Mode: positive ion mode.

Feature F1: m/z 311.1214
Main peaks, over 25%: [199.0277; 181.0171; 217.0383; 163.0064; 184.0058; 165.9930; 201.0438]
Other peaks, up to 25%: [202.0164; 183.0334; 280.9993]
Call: Reads as metal adduct ion. RT = 2.3 min

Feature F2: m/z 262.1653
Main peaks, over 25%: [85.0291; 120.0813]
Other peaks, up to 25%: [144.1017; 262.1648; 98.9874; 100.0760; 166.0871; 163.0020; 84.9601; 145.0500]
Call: Ion C12H24NO5+, likely [M+H]+ of C12H23NO5; structure open. RT = 0.5 min.
Assigned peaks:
m/z 262.1648 C12H24NO5+ precursor
m/z 166.0871 C9H12NO2+ loss of C3H12O3
m/z 145.0500 C6H9O4+ loss of C6H15NO
m/z 144.1017 C7H14NO2+ loss of C5H10O3
m/z 120.0813 C8H10N+ loss of C4H14O5
m/z 100.0760 C5H10NO+ loss of C7H14O4
m/z 85.0291 C4H5O2+ loss of C8H19NO3

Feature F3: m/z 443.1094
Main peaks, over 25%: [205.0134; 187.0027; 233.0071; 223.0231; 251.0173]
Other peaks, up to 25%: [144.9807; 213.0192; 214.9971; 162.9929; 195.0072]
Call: Ranked ion formulas (unconfirmed): C13H25N4O9P2+ 0.17. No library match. RT = 2.7 min

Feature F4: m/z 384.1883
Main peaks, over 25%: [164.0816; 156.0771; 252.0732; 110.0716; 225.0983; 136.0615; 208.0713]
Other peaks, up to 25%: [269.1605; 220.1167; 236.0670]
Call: Tentatively CC(C)CC(NC(=O)C(Cc1cnc[nH]1)NC(=O)C(N)CC(=O)O)C(=O)O or a related isomer (C16H25N5O6, [M+H]+). RT = 0.5 min.
Assigned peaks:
m/z 269.1605 C12H21N4O3+ loss of C4H5NO3
m/z 252.0732 C9H10N5O4+ loss of C7H16O2
m/z 236.0670 C10H10N3O4+ loss of C6H16N2O2
m/z 225.0983 C9H13N4O3+ loss of C7H13NO3
m/z 208.0713 C9H10N3O3+ loss of C7H16N2O3
m/z 164.0816 C8H10N3O+
m/z 156.0771 C6H10N3O2+
m/z 110.0716 C5H8N3+

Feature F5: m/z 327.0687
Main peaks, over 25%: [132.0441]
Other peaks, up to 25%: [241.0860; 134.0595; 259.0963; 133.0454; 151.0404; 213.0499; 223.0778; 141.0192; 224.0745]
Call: Ion formula probably C12H16NaO9+. This ion alone may not settle the call. Some main peaks are unassigned, so the spectrum may be mixed. RT = 0.8 min

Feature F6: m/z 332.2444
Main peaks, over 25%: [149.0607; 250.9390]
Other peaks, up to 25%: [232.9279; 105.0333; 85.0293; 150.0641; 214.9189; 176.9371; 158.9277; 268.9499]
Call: Ion formula C17H34NO5+; adduct and structure open. A better scan would help confirm this. RT = 4.2 min.
Assigned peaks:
m/z 149.0607 C9H9O2+ loss of C8H25NO3
m/z 105.0333 C7H5O+
m/z 85.0293 C4H5O2+

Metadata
Species: Homo sapiens
Acquired on: impact
Study design: Untargeted LC-MS/MS metabolomics of human urine and stool samples from people with type 1 diabetes and non-diabetic controls, with normal or overweight status. The design supports comparing disease groups and body-weight groups.
Method: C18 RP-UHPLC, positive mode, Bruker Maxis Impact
Material: Urine
Clinical group: type 1 diabetes
Data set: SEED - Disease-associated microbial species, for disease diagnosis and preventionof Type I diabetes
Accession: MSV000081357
